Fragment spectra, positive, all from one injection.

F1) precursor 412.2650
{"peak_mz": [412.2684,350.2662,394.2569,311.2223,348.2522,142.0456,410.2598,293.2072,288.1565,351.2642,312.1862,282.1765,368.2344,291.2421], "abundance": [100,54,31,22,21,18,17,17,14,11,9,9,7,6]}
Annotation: Ion formula probably C20H39NNaO6+. This ion alone may not settle the call. RT = 4.1 min.
Fragment ions: 293.2072: C16H30NaO3+; 348.2522: C19H35NNaO3+ loss of CH2O2 + H2O; 350.2662: C19H37NNaO3+ loss of CH2O3; 394.2569: C20H37NNaO5+ loss of H2O; 412.2684: C20H39NNaO6+ (precursor)

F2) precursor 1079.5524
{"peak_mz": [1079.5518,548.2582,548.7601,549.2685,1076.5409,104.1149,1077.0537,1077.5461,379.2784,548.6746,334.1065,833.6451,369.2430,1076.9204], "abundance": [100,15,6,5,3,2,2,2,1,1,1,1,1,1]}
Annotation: Ion formula probably C49H76N12NaO14+. This ion alone may not settle the call. RT = 4.8 min

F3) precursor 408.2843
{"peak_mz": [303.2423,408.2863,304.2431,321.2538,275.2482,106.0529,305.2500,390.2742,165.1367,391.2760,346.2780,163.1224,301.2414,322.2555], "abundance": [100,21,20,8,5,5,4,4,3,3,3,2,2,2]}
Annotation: Tentative formulas, best first: C22H38N3O4+ (83% of fragment height). Top candidate: [M+H]+ of C22H37N3O4. Assuming C22H38N3O4+: fragments: 321.2538 C19H33N2O2+, 305.2500 C20H33O2+, 303.2423 C19H31N2O+, 275.2482 C18H31N2+. RT = 4.7 min

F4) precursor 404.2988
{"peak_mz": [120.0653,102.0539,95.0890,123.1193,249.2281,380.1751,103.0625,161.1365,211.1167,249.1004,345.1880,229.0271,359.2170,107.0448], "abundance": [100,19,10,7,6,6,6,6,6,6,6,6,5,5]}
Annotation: Tentative formulas, best first: C21H42NO6+ (33% of fragment height). Small ions: 120.0653 C4H10NO3+, 102.0539 C4H8NO2+. RT = 4.3 min

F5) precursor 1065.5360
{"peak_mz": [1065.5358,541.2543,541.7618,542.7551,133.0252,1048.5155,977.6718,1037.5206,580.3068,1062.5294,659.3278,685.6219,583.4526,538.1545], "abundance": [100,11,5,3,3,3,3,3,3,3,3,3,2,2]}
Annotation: Ion formula C48H74N12NaO14+; adduct and structure open. This ion alone may not settle the call. RT = 4.6 min

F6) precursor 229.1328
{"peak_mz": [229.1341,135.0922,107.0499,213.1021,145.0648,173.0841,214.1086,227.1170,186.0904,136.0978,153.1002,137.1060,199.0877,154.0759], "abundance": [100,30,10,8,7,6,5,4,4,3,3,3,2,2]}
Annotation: Ion formula probably C14H17N2O+. RT = 3.5 min.
Fragment ions: 107.0499: C7H7O+; 135.0922: C8H11N2+ loss of C6H6O; 145.0648: C10H9O+ loss of C4H8N2; 186.0904: C12H12NO+ loss of C2H5N; 199.0877: C12H11N2O+ loss of C2H6; 213.1021: C13H13N2O+ loss of CH4; 229.1341: C14H17N2O+ (precursor)

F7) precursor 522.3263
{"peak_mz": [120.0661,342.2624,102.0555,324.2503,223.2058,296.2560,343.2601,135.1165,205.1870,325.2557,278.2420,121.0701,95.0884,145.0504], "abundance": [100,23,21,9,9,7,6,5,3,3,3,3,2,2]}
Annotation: Likely formula C25H47NO10 ([M+H]+, ion C25H48NO10+). RT = 4.2 min.
Fragment ions: 102.0555: C4H8NO2+; 120.0661: C4H10NO3+; 135.1165: C10H15+; 223.2058: C15H27O+; 342.2624: C19H36NO4+

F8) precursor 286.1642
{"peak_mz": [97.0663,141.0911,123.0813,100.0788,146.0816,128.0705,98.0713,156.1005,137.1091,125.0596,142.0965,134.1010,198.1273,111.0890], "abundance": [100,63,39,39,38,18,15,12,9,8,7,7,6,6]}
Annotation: Likely formula C14H23NO5 ([M+H]+, ion C14H24NO5+). RT = 3.6 min.
Fragment ions: 97.0663: C6H9O+; 123.0813: C8H11O+; 125.0596: C7H9O2+; 128.0705: C6H10NO2+; 141.0911: C8H13O2+; 146.0816: C6H12NO3+

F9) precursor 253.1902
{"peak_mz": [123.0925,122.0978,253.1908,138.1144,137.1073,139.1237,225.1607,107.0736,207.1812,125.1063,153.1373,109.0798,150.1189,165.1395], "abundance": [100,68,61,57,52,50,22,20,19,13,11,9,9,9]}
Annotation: Likely formula C14H24N2O2 ([M+H]+, ion C14H25N2O2+). Likely class: Carboxylic acids and derivatives. RT = 3.7 min.
Fragment ions: 122.0978: C8H12N+; 123.0925: C7H11N2+; 125.1063: C7H13N2+; 137.1073: C8H13N2+; 139.1237: C8H15N2+; 165.1395: C10H17N2+ loss of C4H8O2; 225.1607: C12H21N2O2+ loss of C2H4; 253.1908: C14H25N2O2+ (precursor)

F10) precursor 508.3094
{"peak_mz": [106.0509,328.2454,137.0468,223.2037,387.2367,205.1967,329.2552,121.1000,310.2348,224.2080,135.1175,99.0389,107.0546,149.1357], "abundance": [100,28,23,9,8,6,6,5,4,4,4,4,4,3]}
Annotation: Ion formula probably C24H46NO10+. A better scan would help confirm this. RT = 4.1 min.
Possible structures for C24H45NO10 [M+H]+ (probability): Broussonetine A, O=C(CCCO)CCCCCCCCCC1NC(CO)C(O)C1OC1OC(CO)C(O)C(O)C1O 0.14; Broussonetine B, O=C(CCCCO)CCCCCCCCC1NC(CO)C(O)C1OC1OC(CO)C(O)C(O)C1O 0.13; O=C(O)CC(CCCCCCCCCC1CCC(O)C(CO)N1)OC1OC(CO)C(O)C(O)C1O 0.03; none of these 0.70
Fragment ions: 106.0509: C3H8NO3+; 205.1967: C15H25+; 387.2367: C20H35O7+

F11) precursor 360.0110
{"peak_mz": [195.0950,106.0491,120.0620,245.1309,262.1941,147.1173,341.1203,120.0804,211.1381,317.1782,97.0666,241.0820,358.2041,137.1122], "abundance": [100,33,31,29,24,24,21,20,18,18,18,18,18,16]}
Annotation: Small ions: 147.1173 C11H15+, 106.0491 C3H8NO3+. RT = 3.6 min

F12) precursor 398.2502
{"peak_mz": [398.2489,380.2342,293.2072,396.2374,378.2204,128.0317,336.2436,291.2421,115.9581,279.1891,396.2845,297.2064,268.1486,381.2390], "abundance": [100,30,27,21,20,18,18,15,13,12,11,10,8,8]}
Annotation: Ion formula C19H37NNaO6+; adduct and structure open. This ion alone may not settle the call. RT = 4.0 min

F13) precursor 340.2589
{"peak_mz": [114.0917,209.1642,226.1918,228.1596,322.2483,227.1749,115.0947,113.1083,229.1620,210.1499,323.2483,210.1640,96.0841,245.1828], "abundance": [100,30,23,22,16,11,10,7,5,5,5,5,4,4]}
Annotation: [M+H]+ of C18H33N3O3; best candidate, uncertain: O=C1CCCCCNC(=O)CCCCCNC(=O)CCCCCN1. RT = 3.5 min.
Possible structures (probability): O=C1CCCCCNC(=O)CCCCCNC(=O)CCCCCN1 as [M+H]+ 0.68; 6-[6-(6-aminohexanoylamino)hexanoylamino]hexanoic acid, NCCCCCC(=O)NCCCCCC(=O)NCCCCCC(=O)O as [M+H-H2O]+ 0.05; none of these 0.27
Fragment ions: 113.1083: C6H13N2+; 114.0917: C6H12NO+; 209.1642: C12H21N2O+; 210.1499: C12H20NO2+; 226.1918: C12H24N3O+; 227.1749: C12H23N2O2+; 228.1596: C12H22NO3+; 322.2483: C18H32N3O2+ loss of H2O

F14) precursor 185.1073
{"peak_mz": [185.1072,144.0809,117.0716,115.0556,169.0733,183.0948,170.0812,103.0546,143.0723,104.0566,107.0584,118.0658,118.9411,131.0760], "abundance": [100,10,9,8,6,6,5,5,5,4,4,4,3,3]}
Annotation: Ion formula C12H13N2+; adduct and structure open. RT = 4.7 min

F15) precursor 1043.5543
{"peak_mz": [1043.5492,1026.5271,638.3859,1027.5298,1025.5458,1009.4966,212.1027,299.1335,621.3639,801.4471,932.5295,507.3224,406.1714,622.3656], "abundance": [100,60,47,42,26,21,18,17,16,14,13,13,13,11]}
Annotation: Tentatively epichlicin, CCCCCCCCCCCC1CC(=O)NC(CC(N)=O)C(=O)NC(Cc2ccc(O)cc2)C(=O)NC(CC(N)=O)C(=O)NC(CCC(N)=O)C(=O)NC(CO)C(=O)NC(CC(N)=O)C(=O)N2CCCC2C(=O)N1 or a related isomer (C48H74N12O14, [M+H]+). RT = 4.6 min.
Fragment ions: 1025.5458: C48H73N12O13+ loss of H2O; 1026.5271: C48H72N11O14+ loss of NH3; 1027.5298: C47H71N12O14+ loss of CH4; 1043.5492: C48H75N12O14+ (precursor)

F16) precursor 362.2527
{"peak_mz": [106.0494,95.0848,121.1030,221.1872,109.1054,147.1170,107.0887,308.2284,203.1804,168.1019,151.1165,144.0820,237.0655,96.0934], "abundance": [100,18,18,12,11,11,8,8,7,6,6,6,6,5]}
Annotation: Ion formula C18H36NO6+; adduct and structure open. A better scan would help confirm this. RT = 3.9 min.
Possible structures for C18H35NO6 [M+H]+ (probability): Broussonetine F, O=C(CCCCO)CCCCCCCC(O)C1NC(CO)C(O)C1O 0.11; Broussonetine E, O=C(CCCO)CCCCCCCCC(O)C1NC(CO)C(O)C1O 0.03; none of these 0.86
Fragment ions: 95.0848: C7H11+; 106.0494: C3H8NO3+; 121.1030: C9H13+; 144.0820: C10H10N+; 147.1170: C11H15+; 168.1019: C9H14NO2+; 203.1804: C15H23+

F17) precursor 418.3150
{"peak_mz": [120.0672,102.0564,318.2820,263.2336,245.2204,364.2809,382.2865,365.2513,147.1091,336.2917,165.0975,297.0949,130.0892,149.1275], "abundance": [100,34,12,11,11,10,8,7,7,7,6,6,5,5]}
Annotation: Ion formula probably C22H44NO6+. RT = 4.5 min.
Fragment ions: 102.0564: C4H8NO2+; 120.0672: C4H10NO3+; 318.2820: C21H36NO+; 336.2917: C21H38NO2+ loss of CH6O4

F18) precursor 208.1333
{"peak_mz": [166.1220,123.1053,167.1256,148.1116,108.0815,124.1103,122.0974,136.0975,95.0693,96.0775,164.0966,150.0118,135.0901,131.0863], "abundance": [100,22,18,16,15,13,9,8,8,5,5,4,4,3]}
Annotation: Ion formula probably C12H18NO2+. A better scan would help confirm this. RT = 4.2 min.
Fragment ions: 108.0815: C7H10N+; 122.0974: C8H12N+ loss of C4H6O2; 148.1116: C10H14N+ loss of C2H4O2; 166.1220: C10H16NO+ loss of C2H2O

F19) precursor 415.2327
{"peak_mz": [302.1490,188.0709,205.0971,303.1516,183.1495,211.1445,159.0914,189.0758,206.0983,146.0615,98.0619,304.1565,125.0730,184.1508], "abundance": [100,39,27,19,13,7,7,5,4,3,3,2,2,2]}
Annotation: Tentatively CCC(C)C(N)C(=O)N1CCCC1C(=O)NC(Cc1c[nH]c2ccccc12)C(=O)O or a related isomer (C22H30N4O4, [M+H]+). Likely class: Carboxylic acids and derivatives. RT = 3.3 min.
Possible structures for C22H30N4O4 [M+H]+ (probability): CCC(C)C(N)C(=O)N1CCCC1C(=O)NC(Cc1c[nH]c2ccccc12)C(=O)O 0.24; CC(C)CC(N)C(=O)N1CCCC1C(=O)NC(Cc1c[nH]c2ccccc12)C(=O)O 0.16; none of these 0.60
Fragment ions: 159.0914: C10H11N2+; 183.1495: C10H19N2O+; 188.0709: C11H10NO2+; 205.0971: C11H13N2O2+; 211.1445: C11H19N2O2+; 302.1490: C16H20N3O3+

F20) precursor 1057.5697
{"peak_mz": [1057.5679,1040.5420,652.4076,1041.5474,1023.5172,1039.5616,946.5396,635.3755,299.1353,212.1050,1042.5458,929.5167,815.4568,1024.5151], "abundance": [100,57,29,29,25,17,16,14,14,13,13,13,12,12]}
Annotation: Likely formula C49H76N12O14 ([M+H]+, ion C49H77N12O14+). RT = 4.8 min.
Fragment ions: 1039.5616: C49H75N12O13+ loss of H2O; 1040.5420: C49H74N11O14+ loss of NH3; 1041.5474: C48H73N12O14+ loss of CH4; 1057.5679: C49H77N12O14+ (precursor)

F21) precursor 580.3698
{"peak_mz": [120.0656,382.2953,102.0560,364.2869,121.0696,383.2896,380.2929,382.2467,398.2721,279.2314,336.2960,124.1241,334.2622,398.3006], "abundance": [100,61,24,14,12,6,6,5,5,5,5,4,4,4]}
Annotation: Small ions: 120.0656 C4H10NO3+, 102.0560 C4H8NO2+. RT = 4.1 min

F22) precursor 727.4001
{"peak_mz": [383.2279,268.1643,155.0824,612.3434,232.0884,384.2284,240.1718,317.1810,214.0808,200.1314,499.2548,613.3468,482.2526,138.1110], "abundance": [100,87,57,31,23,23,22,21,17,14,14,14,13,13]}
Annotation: Unassigned. RT = 3.4 min

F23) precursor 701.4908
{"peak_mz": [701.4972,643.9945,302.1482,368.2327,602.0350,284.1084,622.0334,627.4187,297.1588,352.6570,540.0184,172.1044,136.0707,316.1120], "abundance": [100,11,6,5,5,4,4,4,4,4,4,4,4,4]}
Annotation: Ion formula C36H66N6NaO6+; adduct and structure open. This ion alone may not settle the call. RT = 3.5 min.
Fragment ions: 284.1084: C20H14NO+; 627.4187: C32H56N6NaO5+ loss of C4H10O; 701.4972: C36H66N6NaO6+ (precursor)

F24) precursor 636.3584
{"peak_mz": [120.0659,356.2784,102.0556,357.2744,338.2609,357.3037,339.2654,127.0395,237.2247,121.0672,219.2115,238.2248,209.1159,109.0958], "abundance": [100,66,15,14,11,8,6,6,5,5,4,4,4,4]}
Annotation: Likely formula C30H53NO13 ([M+H]+, ion C30H54NO13+). RT = 4.6 min.
Fragment ions: 102.0556: C4H8NO2+; 120.0659: C4H10NO3+; 127.0395: C6H7O3+; 219.2115: C16H27+; 356.2784: C20H38NO4+

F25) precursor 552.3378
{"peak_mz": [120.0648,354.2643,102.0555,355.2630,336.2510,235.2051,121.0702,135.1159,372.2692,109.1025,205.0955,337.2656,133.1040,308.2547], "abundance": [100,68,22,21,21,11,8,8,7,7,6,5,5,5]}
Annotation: Ion formula probably C26H50NO11+. A better scan would help confirm this. RT = 3.7 min.
Fragment ions: 102.0555: C4H8NO2+; 109.1025: C8H13+; 120.0648: C4H10NO3+; 135.1159: C10H15+; 235.2051: C16H27O+; 354.2643: C20H36NO4+; 355.2630: C24H35O2+

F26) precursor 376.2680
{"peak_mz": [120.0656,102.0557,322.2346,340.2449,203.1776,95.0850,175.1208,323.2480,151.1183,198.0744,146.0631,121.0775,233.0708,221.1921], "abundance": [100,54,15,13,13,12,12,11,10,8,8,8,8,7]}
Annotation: Ion formula probably C19H38NO6+. RT = 3.8 min.
Fragment ions: 95.0850: C7H11+; 102.0557: C4H8NO2+; 120.0656: C4H10NO3+

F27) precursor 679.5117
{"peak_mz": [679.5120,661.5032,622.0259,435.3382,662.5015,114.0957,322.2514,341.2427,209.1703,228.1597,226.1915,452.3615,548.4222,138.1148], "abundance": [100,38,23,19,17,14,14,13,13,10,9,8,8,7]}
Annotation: Ion formula probably C36H67N6O6+. A better scan would help confirm this. RT = 3.5 min.
Fragment ions: 226.1915: C12H24N3O+; 228.1597: C12H22NO3+; 452.3615: C24H46N5O3+; 661.5032: C36H65N6O5+ loss of H2O; 679.5120: C36H67N6O6+ (precursor)

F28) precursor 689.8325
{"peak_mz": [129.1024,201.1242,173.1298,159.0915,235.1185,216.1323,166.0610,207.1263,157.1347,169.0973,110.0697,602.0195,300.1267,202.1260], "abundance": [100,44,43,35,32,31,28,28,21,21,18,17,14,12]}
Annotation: No confident match or formula. RT = 4.3 min

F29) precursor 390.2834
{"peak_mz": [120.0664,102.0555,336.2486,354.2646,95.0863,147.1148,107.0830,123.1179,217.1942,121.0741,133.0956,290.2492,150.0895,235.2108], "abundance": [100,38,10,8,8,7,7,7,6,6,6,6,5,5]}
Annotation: Likely formula C20H39NO6 ([M+H]+, ion C20H40NO6+). RT = 4.0 min.
Fragment ions: 95.0863: C7H11+; 102.0555: C4H8NO2+; 120.0664: C4H10NO3+; 123.1179: C9H15+; 290.2492: C19H32NO+; 354.2646: C20H36NO4+ loss of 2 H2O

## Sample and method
Source: Bacillus subtilis
Instrument: maXis
Strain: EA-CB0015
Genotype: morphotype S
Dataset: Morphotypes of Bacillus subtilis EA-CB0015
Keywords: Bacillus subtilis, Morphotype B. subtilis
